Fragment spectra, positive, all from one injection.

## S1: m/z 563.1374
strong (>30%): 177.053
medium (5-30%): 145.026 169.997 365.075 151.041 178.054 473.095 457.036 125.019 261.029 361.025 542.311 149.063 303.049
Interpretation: Ion formula probably C26H27O14+. This scan alone may not settle the call. Retention 2.4 min.
Peak formulas, by exact mass: 473.095: C19H21O14+ (loss of C7H6) | 303.049: C15H11O7+ | 177.053: C10H9O3+
Possible structures for C26H26O14 [M+H]+ (probability): COc1cc(C=CC(=O)OC(C(=O)O)C(O)C(OC(=O)C=Cc2ccc(O)c(OC)c2)C(O)C(=O)O)ccc1O: 0.14 | other: 0.86

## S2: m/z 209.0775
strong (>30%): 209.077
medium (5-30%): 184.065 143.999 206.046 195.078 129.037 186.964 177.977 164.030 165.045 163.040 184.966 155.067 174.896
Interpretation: Ion formula probably C9H14NaO4+. Another ion of the same compound would help confirm this. Retention 2.5 min.

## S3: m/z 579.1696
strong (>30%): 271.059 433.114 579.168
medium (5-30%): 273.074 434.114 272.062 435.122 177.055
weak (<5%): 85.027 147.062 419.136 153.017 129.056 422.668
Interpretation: [M+H]+ of C27H30O14; a weak lead is Isorhoifolin, CC1OC(OCC2OC(Oc3cc(O)c4c(=O)cc(-c5ccc(O)cc5)oc4c3)C(O)C(O)C2O)C(O)C(O)C1O or something close to it. Retention 2.5 min.
Peak formulas, by exact mass: 579.168: precursor | 433.114: C21H21O10+ | 273.074: C15H13O5+ | 271.059: C15H11O5+ | 177.055: C10H9O3+
Possible structures for C27H30O14 [M+H]+ (probability): Isorhoifolin, CC1OC(OCC2OC(Oc3cc(O)c4c(=O)cc(-c5ccc(O)cc5)oc4c3)C(O)C(O)C2O)C(O)C(O)C1O: 0.66 | other: 0.34

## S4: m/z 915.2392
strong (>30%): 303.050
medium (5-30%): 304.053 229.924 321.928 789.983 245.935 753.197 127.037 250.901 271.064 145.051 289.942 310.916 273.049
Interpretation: Ion formula probably C39H47O25+. Retention 2.6 min.
Peak formulas, by exact mass: 303.050: C15H11O7+ | 271.064: C8H15O10+

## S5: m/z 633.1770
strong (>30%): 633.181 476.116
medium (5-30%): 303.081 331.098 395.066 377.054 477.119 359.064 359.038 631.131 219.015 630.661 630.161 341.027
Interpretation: Ion formula probably C28H34NaO15+. Retention 2.6 min.
Possible structures for C28H34O15 [M+Na]+ (probability): Hesperidin, COc1ccc(C2CC(=O)c3c(O)cc(OC4OC(COC5OC(C)C(O)C(O)C5O)C(O)C(O)C4O)cc3O2)cc1O: 0.07 | Clematin, COc1cc(C2CC(=O)c3c(O)cc(OC4OC(COC5OC(C)C(O)C(O)C5O)C(O)C(O)C4O)cc3O2)ccc1O: 0.05 | Neohesperidin, COc1ccc(C2CC(=O)c3c(O)cc(OC4OC(CO)C(O)C(O)C4OC4OC(C)C(O)C(O)C4O)cc3O2)cc1O: 0.04 | other: 0.84

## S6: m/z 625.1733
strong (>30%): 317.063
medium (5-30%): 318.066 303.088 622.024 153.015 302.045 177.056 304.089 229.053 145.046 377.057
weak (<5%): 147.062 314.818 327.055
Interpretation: Ion formula C28H33O16+; adduct and structure open. This scan alone may not settle the call. Retention 2.6 min.
Peak formulas, by exact mass: 377.057: C10H17O15+ | 327.055: C10H15O12+ | 317.063: C16H13O7+ | 229.053: C6H13O9+

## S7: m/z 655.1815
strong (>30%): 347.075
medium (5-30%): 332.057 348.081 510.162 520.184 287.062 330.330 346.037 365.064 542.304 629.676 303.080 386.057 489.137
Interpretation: Ion formula C29H35O17+; adduct and structure open. This scan alone may not settle the call. Retention 2.7 min.
Peak formulas, by exact mass: 489.137: C24H25O11+ | 347.075: C17H15O8+ | 287.062: C8H15O11+

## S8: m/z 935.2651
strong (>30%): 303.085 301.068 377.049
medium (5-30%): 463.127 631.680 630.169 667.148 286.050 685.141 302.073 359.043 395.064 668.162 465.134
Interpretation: Ion formula probably C39H51O26+. Retention 2.7 min.
Peak formulas, by exact mass: 685.141: C25H33O22+ | 667.148: C29H31O18+ | 463.127: C15H27O16+ | 395.064: C10H19O16+ | 377.049: C17H13O10+ | 359.043: C10H15O14+ | 303.085: C16H15O6+ | 301.068: C16H13O6+
Possible structures for C39H50O26 [M+H]+ (probability): COc1c(O)cc2c(=O)c(-c3ccccc3OC3OC(CO)C(O)(C4OCC(O)C(O)C4O)C(O)(OC4OC(CO)C(O)C(O)C4O)C3O)coc2c1OC1OC(CO)C(O)C(O)C1O: 0.12 | other: 0.88

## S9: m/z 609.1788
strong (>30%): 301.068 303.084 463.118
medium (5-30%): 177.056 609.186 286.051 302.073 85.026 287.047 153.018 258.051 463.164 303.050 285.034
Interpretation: Likely formula C28H32O15 ([M+H]+, ion C28H33O15+). Retention 2.8 min.
Peak formulas, by exact mass: 609.186: precursor | 463.118: C22H23O11+ | 303.084: C16H15O6+ | 303.050: C15H11O7+ | 301.068: C16H13O6+ | 153.018: C7H5O4+
Possible structures for C28H32O15 [M+H]+ (probability): Diosmin, COc1ccc(-c2cc(=O)c3c(O)cc(OC4OC(COC5OC(C)C(O)C(O)C5O)C(O)C(O)C4O)cc3o2)cc1O: 0.17 | COc1ccc(-c2oc3cc(OC4OC(CO)C(O)C(O)C4OC4OC(C)C(O)C(O)C4O)cc(O)c3c(=O)c2O)cc1: 0.07 | Diosmetin-7-O-neohesperidoside, COc1ccc(-c2cc(=O)c3c(O)cc(OC4OC(CO)C(O)C(O)C4OC4OC(C)C(O)C(O)C4O)cc3o2)cc1O: 0.04 | other: 0.72

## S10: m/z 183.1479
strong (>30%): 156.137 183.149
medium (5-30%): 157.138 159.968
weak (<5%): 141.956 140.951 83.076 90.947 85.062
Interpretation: Likely formula C10H18N2O ([M+H]+, ion C10H19N2O+). This scan alone may not settle the call. Retention 2.9 min.
Peak formulas, by exact mass: 183.149: precursor | 156.137: C9H18NO+ (loss of HCN)

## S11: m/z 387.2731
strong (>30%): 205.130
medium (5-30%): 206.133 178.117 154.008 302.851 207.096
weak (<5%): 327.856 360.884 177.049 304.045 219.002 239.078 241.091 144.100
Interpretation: Ion formula probably C20H36N4NaO2+. This scan alone may not settle the call. Retention 2.9 min.
Peak formulas, by exact mass: 205.130: C10H18N2NaO+

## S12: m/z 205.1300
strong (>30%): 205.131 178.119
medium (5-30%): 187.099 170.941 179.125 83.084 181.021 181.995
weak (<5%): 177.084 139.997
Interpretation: Ion formula C10H18N2NaO+; adduct and structure open. This scan alone may not settle the call. Retention 3.0 min.

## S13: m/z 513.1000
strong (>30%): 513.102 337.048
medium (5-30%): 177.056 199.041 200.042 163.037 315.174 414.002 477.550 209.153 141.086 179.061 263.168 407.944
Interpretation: Ion formula probably C23H22NaO12+. This scan alone may not settle the call. Retention 3.2 min.

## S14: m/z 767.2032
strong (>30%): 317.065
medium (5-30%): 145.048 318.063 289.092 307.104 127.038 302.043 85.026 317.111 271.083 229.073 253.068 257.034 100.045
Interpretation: Ion formula probably C34H39O20+. Retention 3.3 min.
Peak formulas, by exact mass: 317.065: C16H13O7+ | 307.104: C12H19O9+ | 289.092: C12H17O8+ | 145.048: C6H9O4+ | 127.038: C6H7O3+

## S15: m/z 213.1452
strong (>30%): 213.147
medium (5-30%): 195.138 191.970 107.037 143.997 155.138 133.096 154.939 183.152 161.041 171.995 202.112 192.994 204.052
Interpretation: Ion formula C10H22NaO3+; adduct and structure open. Another ion of the same compound would help confirm this. Retention 3.8 min.

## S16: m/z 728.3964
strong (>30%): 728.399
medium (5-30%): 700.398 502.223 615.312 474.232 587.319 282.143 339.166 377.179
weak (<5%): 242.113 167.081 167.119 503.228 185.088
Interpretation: Ion formula probably C36H54N7O9+. Retention 3.9 min.
Peak formulas, by exact mass: 728.399: precursor | 700.398: C35H54N7O8+ (loss of CO) | 502.223: C19H32N7O9+ | 167.081: C8H11N2O2+
Possible structures for C36H53N7O9 [M+H]+ (probability): CC(C)CC1NC(=O)C(Cc2ccc(O)cc2)NC(=O)CNC(=O)C(CO)NC(=O)C2CCCN2C(=O)C2CCCN2C(=O)C(CC(C)C)NC1=O: 0.15 | other: 0.85

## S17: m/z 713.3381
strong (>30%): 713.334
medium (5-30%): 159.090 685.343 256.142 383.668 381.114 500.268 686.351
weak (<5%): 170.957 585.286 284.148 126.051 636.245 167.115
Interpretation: Ion formula probably C37H45N8O7+. This scan alone may not settle the call. Retention 3.9 min.
Peak formulas, by exact mass: 713.334: precursor | 685.343: C36H45N8O6+ (loss of CO) | 159.090: C10H11N2+

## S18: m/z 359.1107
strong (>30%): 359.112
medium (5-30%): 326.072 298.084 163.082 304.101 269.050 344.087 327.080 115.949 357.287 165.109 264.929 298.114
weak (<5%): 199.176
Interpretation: Ion formula C19H19O7+; adduct and structure open. This scan alone may not settle the call. Retention 4.0 min.

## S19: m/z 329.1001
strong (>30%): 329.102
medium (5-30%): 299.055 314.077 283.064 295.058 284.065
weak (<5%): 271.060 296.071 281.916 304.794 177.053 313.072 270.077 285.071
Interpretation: Ion formula probably C18H17O6+. Retention 4.1 min.

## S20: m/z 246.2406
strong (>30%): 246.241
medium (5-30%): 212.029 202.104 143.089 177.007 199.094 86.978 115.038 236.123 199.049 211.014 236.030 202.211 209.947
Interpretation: Ion formula probably C14H32NO2+. This scan alone may not settle the call. Retention 4.2 min.

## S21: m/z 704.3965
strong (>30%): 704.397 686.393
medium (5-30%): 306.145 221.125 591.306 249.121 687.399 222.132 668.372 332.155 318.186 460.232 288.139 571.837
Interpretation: Likely formula C34H53N7O9 ([M+H]+, ion C34H54N7O9+). This scan alone may not settle the call. Retention 4.4 min.
Peak formulas, by exact mass: 704.397: precursor | 668.372: C34H50N7O7+ (loss of 2 H2O) | 332.155: C12H22N5O6+

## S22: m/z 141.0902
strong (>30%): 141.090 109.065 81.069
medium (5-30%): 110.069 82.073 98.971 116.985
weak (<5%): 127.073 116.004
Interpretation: Likely formula C8H12O2 ([M+H]+, ion C8H13O2+). This scan alone may not settle the call. Retention 4.5 min.
Peak formulas, by exact mass: 141.090: precursor | 109.065: C7H9O+ (loss of CH4O) | 81.069: C6H9+ (loss of C2H4O2)
Possible structures for C8H12O2 [M+H]+ (probability): 2-methoxybicyclo[3.2.0]heptan-3-one, COC1C(=O)CC2CCC21: 0.11 | methyl (2E)-4-methylhexa-2,5-dienoate, C=CC(C)C=CC(=O)OC: 0.05 | 3-methoxyhepta-4,6-dienal, C=CC=CC(CC=O)OC: 0.04 | other: 0.80

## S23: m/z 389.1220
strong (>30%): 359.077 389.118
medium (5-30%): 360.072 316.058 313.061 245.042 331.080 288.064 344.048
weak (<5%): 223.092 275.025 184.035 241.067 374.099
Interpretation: No annotation. Retention 4.5 min.

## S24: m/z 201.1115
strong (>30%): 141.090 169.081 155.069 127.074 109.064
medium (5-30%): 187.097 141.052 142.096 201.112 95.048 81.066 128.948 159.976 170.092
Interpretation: Likely formula C10H16O4 ([M+H]+, ion C10H17O4+). This scan alone may not settle the call. Retention 4.6 min.
Peak formulas, by exact mass: 201.112: precursor | 187.097: C9H15O4+ (loss of CH2) | 155.069: C8H11O3+ (loss of C2H6O) | 141.090: C8H13O2+ (loss of C2H4O2) | 127.074: C7H11O2+ (loss of C3H6O2) | 109.064: C7H9O+ (loss of C3H8O3) | 95.048: C6H7O+
Possible structures for C10H16O4 [M+H]+ (probability): dimethyl cyclohexanedicarboxylate, COC(=O)C1CCC(C(=O)OC)CC1: 0.19 | dimethyl cyclohexane-1,1-dicarboxylate, COC(=O)C1(C(=O)OC)CCCCC1: 0.07 | dimethyl (1R,2R)-cyclohexane-1,2-dicarboxylate, COC(=O)C1CCCCC1C(=O)OC: 0.03 | dimethyl 3-methylcyclopentane-1,1-dicarboxylate, COC(=O)C1(C(=O)OC)CCC(C)C1: 0.03 | other: 0.68

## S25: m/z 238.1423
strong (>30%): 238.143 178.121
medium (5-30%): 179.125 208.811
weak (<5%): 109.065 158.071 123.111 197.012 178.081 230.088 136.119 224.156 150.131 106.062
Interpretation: Likely formula C13H19NO3 ([M+H]+, ion C13H20NO3+). This scan alone may not settle the call. Retention 4.7 min.
Peak formulas, by exact mass: 238.143: precursor | 178.121: C11H16NO+ (loss of C2H4O2) | 109.065: C7H9O+

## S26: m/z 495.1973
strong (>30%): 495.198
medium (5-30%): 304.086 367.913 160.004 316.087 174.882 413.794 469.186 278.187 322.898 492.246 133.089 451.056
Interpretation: Ion formula probably C26H32NaO8+. Another ion of the same compound would help confirm this. Retention 4.7 min.

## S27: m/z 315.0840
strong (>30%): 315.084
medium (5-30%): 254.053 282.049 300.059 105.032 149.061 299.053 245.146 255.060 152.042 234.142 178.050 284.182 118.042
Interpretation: Ion formula probably C17H15O6+. This scan alone may not settle the call. Retention 4.7 min.

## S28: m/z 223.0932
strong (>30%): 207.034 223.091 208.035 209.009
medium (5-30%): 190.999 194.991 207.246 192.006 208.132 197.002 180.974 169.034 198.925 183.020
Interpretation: Likely siloxane background ion. This scan alone may not settle the call. Retention 4.8 min.

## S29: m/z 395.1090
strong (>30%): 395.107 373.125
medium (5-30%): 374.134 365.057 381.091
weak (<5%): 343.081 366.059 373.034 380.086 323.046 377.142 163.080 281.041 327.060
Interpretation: Ion formula probably C20H20NaO7+. Retention 4.9 min.

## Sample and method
Source: Citrus sinensis
Instrument: maXis 4G
This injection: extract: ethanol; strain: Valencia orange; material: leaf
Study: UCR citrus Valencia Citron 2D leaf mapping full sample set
